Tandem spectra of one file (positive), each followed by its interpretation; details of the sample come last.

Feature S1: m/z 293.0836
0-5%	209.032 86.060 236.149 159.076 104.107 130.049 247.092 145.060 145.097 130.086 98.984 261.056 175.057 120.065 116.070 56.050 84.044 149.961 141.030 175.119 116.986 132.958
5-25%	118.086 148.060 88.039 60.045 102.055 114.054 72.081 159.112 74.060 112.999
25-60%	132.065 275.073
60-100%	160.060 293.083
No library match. No confident formula. Precursor loses H2O to 275.073. By mass alone: 132.065 C5H10NO3+, 118.086 C5H12NO2+, 114.054 C5H8NO2+, 102.055 C4H8NO2+, 88.039 C3H6NO2+, 74.060 C3H8NO+, 72.081 C4H10N+, 60.045 C2H6NO+. It comes off at 0.3 min.

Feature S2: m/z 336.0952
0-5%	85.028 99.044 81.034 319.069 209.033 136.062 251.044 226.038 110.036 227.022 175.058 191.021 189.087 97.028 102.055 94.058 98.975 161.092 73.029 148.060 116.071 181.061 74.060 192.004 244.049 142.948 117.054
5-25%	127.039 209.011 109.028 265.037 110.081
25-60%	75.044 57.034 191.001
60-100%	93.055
[M+NH4]+ of C9H18O10S; a weak lead is O=S(=O)(O)CC1OC(OCC(O)CO)C(O)C(O)C1O or something close to it. Class: Glycerolipids. It comes off at 0.3 min.
Ranked candidates for C9H18O10S [M+NH4]+: 0.68 O=S(=O)(O)CC1OC(OCC(O)CO)C(O)C(O)C1O; 0.09 O=S(=O)(O)CC1OC(OC(CO)CO)C(O)C(O)C1O; 0.23 other
Annotated peaks: 265.037 C9H13O7S+ (H9NO3 lost); 209.011 C6H9O6S+; 191.001 C6H7O5S+; 127.039 C6H7O3+; 109.028 C6H5O2+; 93.055 C3H9O3+; 85.028 C4H5O2+; 75.044 C3H7O2+; 57.034 C3H5O+

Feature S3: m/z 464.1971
0-5%	171.065 175.060 125.024 305.087 73.029 143.033 447.346 69.034 217.071 115.039 199.060 269.065 287.075 129.054 111.044 236.150 161.045 139.039
5-25%	93.055 163.060 127.039 85.028 145.049 91.039 57.034 75.044 61.029 173.044 255.108
25-60%	97.028 235.081
60-100%	103.039
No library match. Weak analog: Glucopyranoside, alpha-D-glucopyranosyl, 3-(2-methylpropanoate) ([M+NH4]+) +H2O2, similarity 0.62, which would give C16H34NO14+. Candidate ion formulas, none certain: C16H34NO14+ (97% of fragment height). By mass alone: 103.039 C4H7O3+, 93.055 C3H9O3+, 91.039 C3H7O3+, 85.028 C4H5O2+, 75.044 C3H7O2+, 61.029 C2H5O2+, 57.034 C3H5O+. It comes off at 0.3 min.

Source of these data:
Source given for the study: environmental samples
MS platform: Q Exactive
Preparation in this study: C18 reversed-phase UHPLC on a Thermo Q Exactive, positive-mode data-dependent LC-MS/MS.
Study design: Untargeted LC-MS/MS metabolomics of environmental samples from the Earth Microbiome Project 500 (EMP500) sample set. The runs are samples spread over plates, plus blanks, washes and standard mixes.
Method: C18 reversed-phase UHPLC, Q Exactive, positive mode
Dataset: EMP 500 Metabolomics
Repository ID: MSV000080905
